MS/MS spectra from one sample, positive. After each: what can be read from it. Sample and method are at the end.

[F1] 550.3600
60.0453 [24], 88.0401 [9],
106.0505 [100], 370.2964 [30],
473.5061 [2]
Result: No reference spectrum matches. Formula candidates: C27H52NO10+, score 0.65. Precursor loses C6H12O6 to 370.2964. Fragments with one fitting formula: 106.0505 C3H8NO3+, 88.0401 C3H6NO2+. tR 877 s.

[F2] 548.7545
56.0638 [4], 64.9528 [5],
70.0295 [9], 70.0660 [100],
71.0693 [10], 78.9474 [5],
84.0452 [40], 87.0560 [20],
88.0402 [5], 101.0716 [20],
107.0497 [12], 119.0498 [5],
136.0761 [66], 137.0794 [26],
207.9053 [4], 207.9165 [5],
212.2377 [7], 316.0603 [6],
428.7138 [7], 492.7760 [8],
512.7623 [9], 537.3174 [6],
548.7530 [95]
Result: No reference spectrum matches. No formula scored well. Fragments with one fitting formula: 136.0761 C8H10NO+, 87.0560 C3H7N2O+, 84.0452 C4H6NO+. Commonly read as 136.0761 (tyrosine immonium), 84.0452 (glutamate or glutamine fragment), though other structures fit. tR 872 s.

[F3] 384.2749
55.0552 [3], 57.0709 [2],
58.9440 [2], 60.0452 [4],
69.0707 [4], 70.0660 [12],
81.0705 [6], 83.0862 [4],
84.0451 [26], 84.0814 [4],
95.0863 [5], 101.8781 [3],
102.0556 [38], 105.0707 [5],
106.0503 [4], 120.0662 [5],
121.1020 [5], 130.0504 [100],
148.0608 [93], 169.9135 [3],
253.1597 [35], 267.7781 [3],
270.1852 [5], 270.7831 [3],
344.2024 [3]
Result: Probably FA 16:1 amide of glutamic acid, C21H37NO5, as [M+H]+. tR 866 s.

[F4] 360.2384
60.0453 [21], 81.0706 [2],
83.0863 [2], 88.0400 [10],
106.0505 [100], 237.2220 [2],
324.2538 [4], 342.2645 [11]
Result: Likely formula C18H33NO6 ([M+H]+, ion C18H34NO6+). tR 863 s.
Ranked candidates for C18H33NO6 [M+H]+: 0.19 O=C(O)CCCCCCCCCCCCCC(=O)NC(CO)C(=O)O (in silico) | 0.81 none of these

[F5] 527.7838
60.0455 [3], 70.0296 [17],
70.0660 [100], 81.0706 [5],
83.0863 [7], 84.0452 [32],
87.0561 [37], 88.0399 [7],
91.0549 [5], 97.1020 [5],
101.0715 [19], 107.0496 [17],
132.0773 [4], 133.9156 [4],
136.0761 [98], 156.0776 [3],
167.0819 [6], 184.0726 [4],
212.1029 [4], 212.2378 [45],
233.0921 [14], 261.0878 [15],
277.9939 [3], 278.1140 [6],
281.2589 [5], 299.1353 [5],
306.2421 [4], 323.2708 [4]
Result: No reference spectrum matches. No formula scored well. Fragments with one fitting formula: 136.0761 C8H10NO+, 87.0561 C3H7N2O+, 84.0452 C4H6NO+. Commonly read as 136.0761 (tyrosine immonium), 84.0452 (glutamate or glutamine fragment), though other structures fit. tR 871 s.

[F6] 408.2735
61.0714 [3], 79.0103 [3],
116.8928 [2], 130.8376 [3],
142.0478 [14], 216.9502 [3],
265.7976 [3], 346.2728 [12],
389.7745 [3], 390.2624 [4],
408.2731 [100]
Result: Ion formula probably C21H39NNaO5+. tR 882 s.

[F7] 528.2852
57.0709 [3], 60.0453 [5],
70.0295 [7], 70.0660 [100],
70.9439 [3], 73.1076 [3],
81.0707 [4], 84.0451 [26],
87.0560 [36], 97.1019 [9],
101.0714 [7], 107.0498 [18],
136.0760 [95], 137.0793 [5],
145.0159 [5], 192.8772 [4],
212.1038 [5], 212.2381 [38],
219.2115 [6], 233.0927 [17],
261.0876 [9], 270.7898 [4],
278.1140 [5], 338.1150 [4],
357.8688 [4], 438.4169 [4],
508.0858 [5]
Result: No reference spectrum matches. No formula scored well. Fragments with one fitting formula: 136.0760 C8H10NO+, 87.0560 C3H7N2O+, 84.0451 C4H6NO+. Commonly read as 136.0760 (tyrosine immonium), 84.0451 (glutamate or glutamine fragment), though other structures fit. tR 871 s.

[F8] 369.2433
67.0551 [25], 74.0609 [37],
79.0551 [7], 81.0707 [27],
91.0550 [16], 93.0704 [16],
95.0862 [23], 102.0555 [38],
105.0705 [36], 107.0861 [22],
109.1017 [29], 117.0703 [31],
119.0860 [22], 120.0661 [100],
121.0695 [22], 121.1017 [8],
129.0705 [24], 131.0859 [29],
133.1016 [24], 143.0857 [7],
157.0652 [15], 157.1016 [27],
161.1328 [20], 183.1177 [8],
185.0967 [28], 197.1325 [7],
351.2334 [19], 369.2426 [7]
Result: Ion formula probably C24H33O3+. tR 877 s.

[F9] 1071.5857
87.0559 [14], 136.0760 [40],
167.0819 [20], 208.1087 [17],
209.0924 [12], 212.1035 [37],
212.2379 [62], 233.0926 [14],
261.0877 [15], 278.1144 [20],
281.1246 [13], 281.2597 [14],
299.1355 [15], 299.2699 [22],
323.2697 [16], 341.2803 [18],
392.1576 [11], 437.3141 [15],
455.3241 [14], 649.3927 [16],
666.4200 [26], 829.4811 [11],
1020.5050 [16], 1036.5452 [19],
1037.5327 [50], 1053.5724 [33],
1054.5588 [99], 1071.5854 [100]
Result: Likely formula C50H78N12O14 ([M+H]+, ion C50H79N12O14+). tR 869 s.
Ranked candidates for C50H78N12O14 [M+H]+: 0.12 Iturin A6, CC(C)CCCCCCCCCCC1CC(O)=NC(CC(N)=O)C(O)=NC(Cc2ccc(O)cc2)C(O)=NC(CC(N)=O)C(O)=NC(CCC(N)=O)C(=O)N2CCCC2C(O)=NC(CC(N)=O)C(O)=NC(CO)C(O)=N1 | 0.03 CCC(C)CCCCCCCCCC1CC(=O)NC(CC(N)=O)C(=O)NC(Cc2ccc(O)cc2)C(=O)NC(CC(N)=O)C(=O)NC(CCC(N)=O)C(=O)N2CCCC2C(=O)NC(CO)C(=O)NC(CC(N)=O)C(=O)N1 | 0.85 none of these

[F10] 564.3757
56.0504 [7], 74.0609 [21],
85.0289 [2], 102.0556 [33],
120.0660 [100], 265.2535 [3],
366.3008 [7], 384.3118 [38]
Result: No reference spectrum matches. Formula candidates: C28H54NO10+, score 0.83. Precursor loses C6H12O6 to 384.3118. Fragments with one fitting formula: 120.0660 C4H10NO3+, 102.0556 C4H8NO2+. tR 887 s.

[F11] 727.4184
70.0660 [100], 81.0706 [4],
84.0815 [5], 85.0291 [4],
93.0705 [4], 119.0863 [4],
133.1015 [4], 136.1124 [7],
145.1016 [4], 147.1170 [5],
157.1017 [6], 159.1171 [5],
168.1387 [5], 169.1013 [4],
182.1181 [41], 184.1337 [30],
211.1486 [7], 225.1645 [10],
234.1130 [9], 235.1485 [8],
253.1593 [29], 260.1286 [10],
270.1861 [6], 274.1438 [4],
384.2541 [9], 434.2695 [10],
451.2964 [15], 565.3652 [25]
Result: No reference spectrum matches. No formula scored well. Precursor loses C6H10O5 to 565.3652. Fragments with one fitting formula: 159.1171 C12H15+, 157.1017 C12H13+, 136.1124 C9H14N+. tR 858 s.

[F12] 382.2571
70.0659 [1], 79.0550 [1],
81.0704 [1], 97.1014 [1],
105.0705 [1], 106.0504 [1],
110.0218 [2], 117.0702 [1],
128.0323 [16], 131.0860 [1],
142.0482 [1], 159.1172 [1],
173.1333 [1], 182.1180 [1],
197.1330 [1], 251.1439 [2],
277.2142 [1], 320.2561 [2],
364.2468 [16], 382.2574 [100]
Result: Ion formula probably C19H37NNaO5+. tR 860 s.

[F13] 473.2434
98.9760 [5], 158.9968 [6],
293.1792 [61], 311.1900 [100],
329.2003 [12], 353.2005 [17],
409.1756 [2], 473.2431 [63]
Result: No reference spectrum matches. No formula scored well. Precursor loses C6H10O5 to 311.1900, C6H12O6 to 293.1792. tR 884 s.

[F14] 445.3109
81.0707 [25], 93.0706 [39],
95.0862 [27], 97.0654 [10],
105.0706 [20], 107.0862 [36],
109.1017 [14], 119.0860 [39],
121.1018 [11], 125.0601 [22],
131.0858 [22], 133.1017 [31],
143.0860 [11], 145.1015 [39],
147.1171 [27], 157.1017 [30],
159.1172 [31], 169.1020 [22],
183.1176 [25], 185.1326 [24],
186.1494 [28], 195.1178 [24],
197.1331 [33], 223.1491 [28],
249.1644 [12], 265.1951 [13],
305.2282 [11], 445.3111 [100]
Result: Ion formula probably C31H41O2+. tR 865 s.

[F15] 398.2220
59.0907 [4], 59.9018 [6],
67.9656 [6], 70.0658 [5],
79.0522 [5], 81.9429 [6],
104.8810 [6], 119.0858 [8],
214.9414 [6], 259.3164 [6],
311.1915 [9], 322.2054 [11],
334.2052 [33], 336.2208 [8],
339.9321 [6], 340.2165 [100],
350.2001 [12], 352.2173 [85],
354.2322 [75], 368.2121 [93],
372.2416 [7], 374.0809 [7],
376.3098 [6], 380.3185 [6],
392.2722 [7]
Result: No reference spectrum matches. Formula candidates: C17H36NO7S+, score 0.49. Precursor loses CH2O to 368.2121, CO2 to 354.2322, CH2O2 to 352.2173, CH2O2 + H2O to 334.2052. Fragments with one fitting formula: 119.0858 C9H11+. tR 865 s.

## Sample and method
Organism or sample type: Bacillus amyloliquefaciens
Mass spectrometer: Q Exactive
Preparation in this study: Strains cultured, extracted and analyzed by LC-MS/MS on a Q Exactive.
Run details: strain: GZYCT-4
Data set: Tiny Earth JGI strains Batch 1
Tags: Tiny Earth, JGI, Antibiotic Discovery
MassIVE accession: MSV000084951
